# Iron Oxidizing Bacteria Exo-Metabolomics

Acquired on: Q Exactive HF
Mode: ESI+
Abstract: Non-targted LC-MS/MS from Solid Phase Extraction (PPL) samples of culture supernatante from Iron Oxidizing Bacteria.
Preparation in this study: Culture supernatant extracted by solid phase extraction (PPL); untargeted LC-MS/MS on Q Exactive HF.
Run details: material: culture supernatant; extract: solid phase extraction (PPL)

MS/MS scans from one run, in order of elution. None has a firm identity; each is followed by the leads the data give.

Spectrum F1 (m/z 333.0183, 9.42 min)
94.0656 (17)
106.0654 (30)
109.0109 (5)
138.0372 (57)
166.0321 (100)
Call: Fragments with one fitting formula: 106.0654 C7H8N+, 94.0656 C6H8N+.

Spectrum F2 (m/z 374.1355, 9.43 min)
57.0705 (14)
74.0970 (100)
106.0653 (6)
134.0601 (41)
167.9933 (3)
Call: Fragments with one fitting formula: 134.0601 C8H8NO+, 106.0653 C7H8N+, 74.0970 C4H12N+, 57.0705 C4H9+. Candidate ion formulas, none certain: C18H20N3O6+ (score 0.17, explains 90%); C16H25NO7P+ (score 0.12, explains 91%).

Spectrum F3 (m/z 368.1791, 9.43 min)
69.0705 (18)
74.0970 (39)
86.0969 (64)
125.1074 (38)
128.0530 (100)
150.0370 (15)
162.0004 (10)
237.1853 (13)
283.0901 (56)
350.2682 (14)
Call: Candidate ion formulas, none certain: C21H26N3OS+ (score 0.72, explains 65%). Top candidate: [M+H]+ of C21H25N3OS. Assuming C21H26N3OS+: main product ions: 283.0901 C16H15N2OS+, 150.0370 C8H8NS+, 128.0530 C6H10NS+, 125.1074 C7H13N2+, 86.0969 C5H12N+, 74.0970 C4H12N+, 69.0705 C5H9+.

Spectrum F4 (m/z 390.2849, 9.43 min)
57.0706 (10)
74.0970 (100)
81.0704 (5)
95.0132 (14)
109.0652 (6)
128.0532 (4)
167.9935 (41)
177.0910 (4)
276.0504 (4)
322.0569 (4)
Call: Best ion formula, uncertain: C20H40NO6+.
Fragment ions: 57.0706 = C4H9+; 74.0970 = C4H12N+; 81.0704 = C6H9+; 95.0132 = C5H3O2+; 109.0652 = C7H9O+

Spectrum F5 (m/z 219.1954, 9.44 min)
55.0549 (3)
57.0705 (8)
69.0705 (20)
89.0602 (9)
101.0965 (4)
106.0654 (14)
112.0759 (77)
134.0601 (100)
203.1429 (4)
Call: Ion formula C12H27O3+; adduct and structure open. A better scan would help confirm this. Much of the strong signal is not assigned to this ion.

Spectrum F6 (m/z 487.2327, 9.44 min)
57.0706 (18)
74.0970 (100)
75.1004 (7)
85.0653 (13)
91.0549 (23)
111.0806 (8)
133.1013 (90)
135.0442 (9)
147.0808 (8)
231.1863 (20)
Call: Fragments with one fitting formula: 133.1013 C10H13+, 111.0806 C7H11O+, 91.0549 C7H7+, 85.0653 C5H9O+, 74.0970 C4H12N+.

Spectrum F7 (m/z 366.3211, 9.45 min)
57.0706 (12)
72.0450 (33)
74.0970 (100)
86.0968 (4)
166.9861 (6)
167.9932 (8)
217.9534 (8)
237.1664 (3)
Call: Fragments with one fitting formula: 74.0970 C4H12N+, 72.0450 C3H6NO+.

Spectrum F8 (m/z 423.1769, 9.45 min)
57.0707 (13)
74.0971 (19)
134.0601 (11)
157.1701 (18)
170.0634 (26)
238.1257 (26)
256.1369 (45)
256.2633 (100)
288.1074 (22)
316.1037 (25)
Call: Fragments with one fitting formula: 157.1701 C9H21N2+, 134.0601 C8H8NO+, 74.0971 C4H12N+.

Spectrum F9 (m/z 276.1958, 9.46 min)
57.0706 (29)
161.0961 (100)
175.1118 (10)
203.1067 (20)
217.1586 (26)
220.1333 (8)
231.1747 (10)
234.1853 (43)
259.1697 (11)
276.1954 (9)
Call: Ion C17H26NO2+, likely [M+H]+ of C17H25NO2; structure open.
Fragment ions: 57.0706 = C4H9+; 161.0961 = C11H13O+; 175.1118 = C12H15O+; 203.1067 = C13H15O2+ (loss of C4H11N); 217.1586 = C15H21O+ (loss of C2H5NO); 220.1333 = C13H18NO2+ (loss of C4H8); 231.1747 = C16H23O+ (loss of CH3NO); 234.1853 = C15H24NO+ (loss of C2H2O); 259.1697 = C17H23O2+ (loss of NH3); 276.1954 = C17H26NO2+ (precursor)

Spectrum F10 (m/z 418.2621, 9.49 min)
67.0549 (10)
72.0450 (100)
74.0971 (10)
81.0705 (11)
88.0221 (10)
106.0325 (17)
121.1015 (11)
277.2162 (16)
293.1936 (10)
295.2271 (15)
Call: Ion C21H40NO5S+, likely [M+H]+ of C21H39NO5S; structure open.
Fragment ions: 67.0549 = C5H7+; 72.0450 = C3H6NO+; 74.0971 = C4H12N+; 81.0705 = C6H9+; 88.0221 = C3H6NS+; 106.0325 = C3H8NOS+; 121.1015 = C9H13+; 277.2162 = C18H29O2+; 293.1936 = C18H29OS+; 295.2271 = C18H31O3+

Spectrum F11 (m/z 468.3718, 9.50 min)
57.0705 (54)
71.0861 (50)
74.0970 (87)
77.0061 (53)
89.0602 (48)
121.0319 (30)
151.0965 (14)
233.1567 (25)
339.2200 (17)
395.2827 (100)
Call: Best ion formula, uncertain: C24H54NO5S+.
Fragment ions: 57.0705 = C4H9+; 71.0861 = C5H11+; 77.0061 = C2H5OS+; 121.0319 = C4H9O2S+; 151.0965 = C6H15O4+; 233.1567 = C12H25O2S+; 339.2200 = C16H35O5S+; 395.2827 = C20H43O5S+ (loss of C4H11N)

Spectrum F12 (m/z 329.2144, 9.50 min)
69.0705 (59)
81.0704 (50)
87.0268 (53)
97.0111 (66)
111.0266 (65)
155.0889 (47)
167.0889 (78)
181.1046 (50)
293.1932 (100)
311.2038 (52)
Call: Best ion formula, uncertain: C18H33O3S+.
Fragment ions: 69.0705 = C5H9+; 81.0704 = C6H9+; 87.0268 = C4H7S+; 97.0111 = C5H5S+; 111.0266 = C6H7S+; 155.0889 = C9H15S+; 167.0889 = C10H15S+; 181.1046 = C11H17S+

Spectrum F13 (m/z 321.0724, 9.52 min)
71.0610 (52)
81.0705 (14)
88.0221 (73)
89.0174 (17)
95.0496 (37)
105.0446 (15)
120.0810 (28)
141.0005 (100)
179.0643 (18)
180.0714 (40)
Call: Fragments with one fitting formula: 120.0810 C8H10N+, 105.0446 C6H5N2+, 95.0496 C6H7O+, 81.0705 C6H9+, 71.0610 C3H7N2+. Candidate ion formulas, none certain: C15H17N2O2S2+ (score 0.44, explains 79%).

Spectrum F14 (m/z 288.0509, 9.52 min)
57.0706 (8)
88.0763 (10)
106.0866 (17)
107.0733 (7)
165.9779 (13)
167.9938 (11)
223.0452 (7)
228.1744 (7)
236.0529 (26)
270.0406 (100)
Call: Tentatively 2-(1,3-benzothiazol-2-ylsulfanyl)-1-phenylethanol, OC(CSc1nc2ccccc2s1)c1ccccc1 (C15H13NOS2, [M+H]+). Class: Benzothiazoles.
Fragment ions: 165.9779 = C7H4NS2+; 167.9938 = C7H6NS2+; 236.0529 = C15H10NS+ (loss of H4OS); 270.0406 = C15H12NS2+ (loss of H2O)
Chance of each structure for C15H13NOS2 [M+H]+: 2-(1,3-benzothiazol-2-ylsulfanyl)-1-phenylethanol, OC(CSc1nc2ccccc2s1)c1ccccc1 (61%); not listed (39%)

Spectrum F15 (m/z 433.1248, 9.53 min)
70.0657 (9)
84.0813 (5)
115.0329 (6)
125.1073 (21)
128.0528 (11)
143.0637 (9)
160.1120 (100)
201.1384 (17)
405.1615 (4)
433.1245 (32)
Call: Fragments with one fitting formula: 125.1073 C7H13N2+, 70.0657 C4H8N+.

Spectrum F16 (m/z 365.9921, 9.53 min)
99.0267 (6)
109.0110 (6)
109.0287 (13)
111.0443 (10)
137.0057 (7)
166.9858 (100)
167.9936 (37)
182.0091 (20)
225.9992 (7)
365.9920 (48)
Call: Fragments with one fitting formula: 111.0443 C6H7O2+, 109.0287 C6H5O2+.

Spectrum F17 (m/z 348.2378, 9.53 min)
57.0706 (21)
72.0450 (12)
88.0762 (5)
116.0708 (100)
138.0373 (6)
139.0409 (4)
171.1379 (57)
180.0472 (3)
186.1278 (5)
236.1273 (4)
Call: Best ion formula, uncertain: C17H34NO6+.
Fragment ions: 57.0706 = C4H9+; 72.0450 = C3H6NO+; 88.0762 = C4H10NO+; 116.0708 = C5H10NO2+; 171.1379 = C10H19O2+; 186.1278 = C13H16N+

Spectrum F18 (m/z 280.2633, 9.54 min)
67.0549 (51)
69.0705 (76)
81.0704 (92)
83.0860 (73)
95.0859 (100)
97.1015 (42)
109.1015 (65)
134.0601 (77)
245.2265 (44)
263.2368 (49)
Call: Ion formula C18H34NO+; adduct and structure open.
Fragment ions: 67.0549 = C5H7+; 69.0705 = C5H9+; 81.0704 = C6H9+; 83.0860 = C6H11+; 95.0859 = C7H11+; 97.1015 = C7H13+; 109.1015 = C8H13+; 245.2265 = C18H29+ (loss of H2O + NH3)

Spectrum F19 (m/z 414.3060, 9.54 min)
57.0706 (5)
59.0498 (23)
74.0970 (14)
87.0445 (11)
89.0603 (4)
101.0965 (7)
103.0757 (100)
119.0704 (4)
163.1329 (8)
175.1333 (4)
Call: Best ion formula, uncertain: C19H44NO8+.
Fragment ions: 57.0706 = C4H9+; 59.0498 = C3H7O+; 87.0445 = C4H7O2+; 101.0965 = C6H13O+; 103.0757 = C5H11O2+; 119.0704 = C5H11O3+; 163.1329 = C8H19O3+; 175.1333 = C9H19O3+

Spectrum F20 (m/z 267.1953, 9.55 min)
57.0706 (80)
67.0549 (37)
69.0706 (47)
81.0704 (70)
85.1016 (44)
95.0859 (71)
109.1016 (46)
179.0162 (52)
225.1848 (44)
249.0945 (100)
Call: Ion formula C16H27O3+; adduct and structure open.
Fragment ions: 57.0706 = C4H9+; 67.0549 = C5H7+; 69.0706 = C5H9+; 81.0704 = C6H9+; 85.1016 = C6H13+; 95.0859 = C7H11+; 109.1016 = C8H13+; 225.1848 = C14H25O2+ (loss of C2H2O)

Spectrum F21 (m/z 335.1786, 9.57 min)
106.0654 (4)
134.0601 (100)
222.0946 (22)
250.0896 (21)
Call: Best ion formula, uncertain: C18H27N2O2S+.
Fragment ions: 106.0654 = C7H8N+; 134.0601 = C8H8NO+; 222.0946 = C12H16NOS+; 250.0896 = C13H16NO2S+ (loss of C5H11N)
Chance of each structure for C18H26N2O2S [M+H]+: CC(C)C(SC(=O)N(C)c1ccccc1)C(=O)N1CCCCC1 (in silico) (11%); not listed (89%)

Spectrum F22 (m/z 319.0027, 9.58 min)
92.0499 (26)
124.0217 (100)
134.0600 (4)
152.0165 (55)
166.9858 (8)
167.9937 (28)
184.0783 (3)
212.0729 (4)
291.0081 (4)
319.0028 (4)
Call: Best ion formula, uncertain: C14H11N2OS3+.
Fragment ions: 92.0499 = C6H6N+; 124.0217 = C6H6NS+; 152.0165 = C7H6NOS+; 167.9937 = C7H6NS2+; 291.0081 = C13H11N2S3+ (loss of CO); 319.0028 = C14H11N2OS3+ (precursor)

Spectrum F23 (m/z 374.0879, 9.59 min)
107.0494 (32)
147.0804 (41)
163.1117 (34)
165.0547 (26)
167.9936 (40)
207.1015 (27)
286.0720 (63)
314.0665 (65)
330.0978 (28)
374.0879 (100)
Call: Precursor loses CO2 to 330.0978, C2H4O2 to 314.0665. Candidate ion formulas, none certain: C18H16NO8+ (score 0.87, explains 77%). Top candidate: [M+H]+ of C18H15NO8. Assuming C18H16NO8+: assigned ions: 330.0978 C17H16NO6+, 314.0665 C16H12NO6+, 286.0720 C15H12NO5+, 165.0547 C9H9O3+, 147.0804 C10H11O+, 107.0494 C7H7O+.

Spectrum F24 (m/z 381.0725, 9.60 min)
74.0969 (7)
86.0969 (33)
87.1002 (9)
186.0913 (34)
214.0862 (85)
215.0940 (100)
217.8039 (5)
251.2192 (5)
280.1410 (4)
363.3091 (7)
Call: Candidate ion formulas, none certain: C17H13ClF3N4O+ (score 0.54, explains 72%). Top candidate: [M+H]+ of C17H12ClF3N4O. Assuming C17H13ClF3N4O+: main product ions: 215.0940 C11H11N4O+, 186.0913 C12H12NO+.

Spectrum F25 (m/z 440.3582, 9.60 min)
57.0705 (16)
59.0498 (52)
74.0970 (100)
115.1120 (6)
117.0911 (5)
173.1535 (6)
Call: Fragments with one fitting formula: 117.0911 C6H13O2+, 115.1120 C7H15O+, 74.0970 C4H12N+, 59.0498 C3H7O+, 57.0705 C4H9+.

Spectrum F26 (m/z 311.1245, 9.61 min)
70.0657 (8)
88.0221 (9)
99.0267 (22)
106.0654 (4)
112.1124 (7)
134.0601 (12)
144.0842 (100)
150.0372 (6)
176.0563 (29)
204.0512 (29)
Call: Candidate ion formulas, none certain: C15H23N2OS2+ (score 0.56, explains 94%). Top candidate: [M+H]+ of C15H22N2OS2. Assuming C15H23N2OS2+: fragments: 204.0512 C8H14NOS2+, 176.0563 C7H14NS2+, 150.0372 C8H8NS+, 144.0842 C7H14NS+, 134.0601 C8H8NO+, 112.1124 C7H14N+, 99.0267 C5H7S+, 88.0221 C3H6NS+, 70.0657 C4H8N+.

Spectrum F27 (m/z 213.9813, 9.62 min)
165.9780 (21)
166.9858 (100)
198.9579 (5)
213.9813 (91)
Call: Tentatively 2-(methyldisulfanyl)-1,3-benzothiazole, CSSc1nc2ccccc2s1 (C8H7NS3, [M+H]+). Class: Benzothiazoles.
Fragment ions: 165.9780 = C7H4NS2+ (loss of CH4S); 166.9858 = C7H5NS2+•; 213.9813 = C8H8NS3+ (precursor)
Chance of each structure for C8H7NS3 [M+H]+: 2-(methyldisulfanyl)-1,3-benzothiazole, CSSc1nc2ccccc2s1 (54%); not listed (46%)

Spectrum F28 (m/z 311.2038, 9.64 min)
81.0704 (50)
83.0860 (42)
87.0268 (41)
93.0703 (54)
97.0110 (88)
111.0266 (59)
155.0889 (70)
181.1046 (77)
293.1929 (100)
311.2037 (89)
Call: Best ion formula, uncertain: C18H31O2S+.
Fragment ions: 81.0704 = C6H9+; 83.0860 = C6H11+; 87.0268 = C4H7S+; 93.0703 = C7H9+; 97.0110 = C5H5S+; 111.0266 = C6H7S+; 155.0889 = C9H15S+; 181.1046 = C11H17S+; 311.2037 = C18H31O2S+ (precursor)

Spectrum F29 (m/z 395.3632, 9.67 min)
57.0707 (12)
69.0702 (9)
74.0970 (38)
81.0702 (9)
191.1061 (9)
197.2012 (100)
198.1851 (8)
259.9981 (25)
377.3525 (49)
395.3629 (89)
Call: Ion C24H47N2O2+, likely [M+H]+ of C24H46N2O2; structure open.
Fragment ions: 57.0707 = C4H9+; 69.0702 = C5H9+; 74.0970 = C4H12N+; 81.0702 = C6H9+; 197.2012 = C12H25N2+; 198.1851 = C12H24NO+; 395.3629 = C24H47N2O2+ (precursor)
Chance of each structure for C24H46N2O2 [M+H]+: 1,14-diazacyclohexacosane-2,15-dione, O=C1CCCCCCCCCCCNC(=O)CCCCCCCCCCCN1 (14%); not listed (86%)

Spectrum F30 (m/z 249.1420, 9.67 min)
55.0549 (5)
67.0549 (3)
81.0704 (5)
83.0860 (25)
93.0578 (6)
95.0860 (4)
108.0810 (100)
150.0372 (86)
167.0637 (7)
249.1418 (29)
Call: Tentatively 3-cyclohexyl-1-methyl-1-phenylthiourea, CN(C(=S)NC1CCCCC1)c1ccccc1 or a related isomer (C14H20N2S, [M+H]+).
Fragment ions: 55.0549 = C4H7+; 81.0704 = C6H9+; 83.0860 = C6H11+; 95.0860 = C7H11+; 108.0810 = C7H10N+; 150.0372 = C8H8NS+ (loss of C6H13N); 167.0637 = C8H11N2S+ (loss of C6H10); 249.1418 = C14H21N2S+ (precursor)
Chance of each structure for C14H20N2S [M+H]+: 3-cyclohexyl-1-methyl-1-phenylthiourea, CN(C(=S)NC1CCCCC1)c1ccccc1 (41%); not listed (59%)
